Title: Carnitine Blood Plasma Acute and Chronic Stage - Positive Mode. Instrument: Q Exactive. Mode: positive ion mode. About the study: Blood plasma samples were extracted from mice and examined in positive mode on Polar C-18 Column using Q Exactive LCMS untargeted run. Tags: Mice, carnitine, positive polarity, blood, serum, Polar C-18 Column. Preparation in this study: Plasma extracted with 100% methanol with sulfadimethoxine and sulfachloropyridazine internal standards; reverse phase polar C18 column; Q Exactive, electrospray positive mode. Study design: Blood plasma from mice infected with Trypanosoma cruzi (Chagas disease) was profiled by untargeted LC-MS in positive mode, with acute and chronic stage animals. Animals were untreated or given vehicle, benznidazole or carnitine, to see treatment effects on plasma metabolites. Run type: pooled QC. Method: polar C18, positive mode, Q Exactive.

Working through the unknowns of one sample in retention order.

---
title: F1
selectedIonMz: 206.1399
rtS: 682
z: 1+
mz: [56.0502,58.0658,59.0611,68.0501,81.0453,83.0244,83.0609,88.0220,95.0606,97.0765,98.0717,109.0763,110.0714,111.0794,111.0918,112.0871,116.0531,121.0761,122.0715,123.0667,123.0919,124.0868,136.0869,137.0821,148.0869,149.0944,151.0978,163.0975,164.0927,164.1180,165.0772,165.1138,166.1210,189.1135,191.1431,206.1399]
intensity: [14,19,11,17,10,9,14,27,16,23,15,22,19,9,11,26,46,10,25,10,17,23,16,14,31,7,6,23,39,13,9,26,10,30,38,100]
Ion formula probably C10H16N5+. A better scan would help confirm this. (p = 0.86).
Assigned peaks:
  m/z 56.0502 C3H6N+
  m/z 58.0658 C3H8N+
  m/z 59.0611 C2H7N2+
  m/z 68.0501 C4H6N+
  m/z 81.0453 C4H5N2+
  m/z 83.0609 C4H7N2+
  m/z 95.0606 C5H7N2+
  m/z 97.0765 C5H9N2+
  m/z 98.0717 C4H8N3+
  m/z 109.0763 C6H9N2+
  m/z 110.0714 C5H8N3+
  m/z 111.0918 C6H11N2+
  m/z 112.0871 C5H10N3+
  m/z 121.0761 C7H9N2+
  m/z 122.0715 C6H8N3+
  m/z 123.0667 C5H7N4+
  m/z 123.0919 C7H11N2+
  m/z 124.0868 C6H10N3+
  m/z 136.0869 C7H10N3+
  m/z 137.0821 C6H9N4+
  m/z 148.0869 C8H10N3+
  m/z 149.0944 C8H11N3+•
  m/z 151.0978 C7H11N4+
  m/z 163.0975 C8H11N4+
  m/z 164.0927 C7H10N5+
  m/z 164.1180 C9H14N3+
  m/z 165.1138 C8H13N4+
  m/z 166.1210 C8H14N4+•
  m/z 189.1135 C10H13N4+
  m/z 206.1399 C10H16N5+ precursor

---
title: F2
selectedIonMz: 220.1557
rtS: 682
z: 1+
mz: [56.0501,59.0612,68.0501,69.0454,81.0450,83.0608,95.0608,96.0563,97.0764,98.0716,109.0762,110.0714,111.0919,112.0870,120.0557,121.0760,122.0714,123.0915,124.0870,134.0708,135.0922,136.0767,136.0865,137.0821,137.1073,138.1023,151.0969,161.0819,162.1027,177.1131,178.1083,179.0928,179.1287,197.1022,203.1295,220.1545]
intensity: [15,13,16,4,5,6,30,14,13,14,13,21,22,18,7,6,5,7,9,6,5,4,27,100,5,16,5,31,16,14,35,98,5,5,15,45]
Ion formula probably C11H18N5+. (p = 0.52).
Assigned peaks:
  m/z 56.0501 C3H6N+
  m/z 59.0612 C2H7N2+
  m/z 68.0501 C4H6N+
  m/z 69.0454 C3H5N2+
  m/z 81.0450 C4H5N2+
  m/z 83.0608 C4H7N2+
  m/z 95.0608 C5H7N2+
  m/z 96.0563 C4H6N3+
  m/z 97.0764 C5H9N2+
  m/z 98.0716 C4H8N3+
  m/z 109.0762 C6H9N2+
  m/z 110.0714 C5H8N3+
  m/z 111.0919 C6H11N2+
  m/z 112.0870 C5H10N3+
  m/z 120.0557 C6H6N3+
  m/z 121.0760 C7H9N2+
  m/z 122.0714 C6H8N3+
  m/z 123.0915 C7H11N2+
  m/z 124.0870 C6H10N3+
  m/z 134.0708 C7H8N3+
  m/z 135.0922 C8H11N2+
  m/z 136.0865 C7H10N3+
  m/z 137.0821 C6H9N4+
  m/z 137.1073 C8H13N2+
  m/z 138.1023 C7H12N3+
  m/z 161.0819 C8H9N4+
  m/z 162.1027 C9H12N3+
  m/z 178.1083 C8H12N5+
  m/z 179.1287 C9H15N4+
  m/z 203.1295 C11H15N4+
  m/z 220.1545 C11H18N5+ precursor

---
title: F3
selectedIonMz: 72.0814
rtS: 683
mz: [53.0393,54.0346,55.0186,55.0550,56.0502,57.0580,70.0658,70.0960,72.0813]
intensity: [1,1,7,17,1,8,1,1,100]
Likely formula C4H9N ([M+H]+, ion C4H10N+). (p = 0.89).
Possible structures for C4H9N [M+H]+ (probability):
  Pyrrolidine, C1CCNC1, p=0.43
  3-Buten-1-amine, C=CCCN, p=0.08
  cyclopropyl(methanidyl)azanium, [CH2-][NH2+]C1CC1, p=0.03
  something else, p=0.46
Assigned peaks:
  m/z 55.0550 C4H7+
  m/z 56.0502 C3H6N+
  m/z 72.0813 C4H10N+ precursor
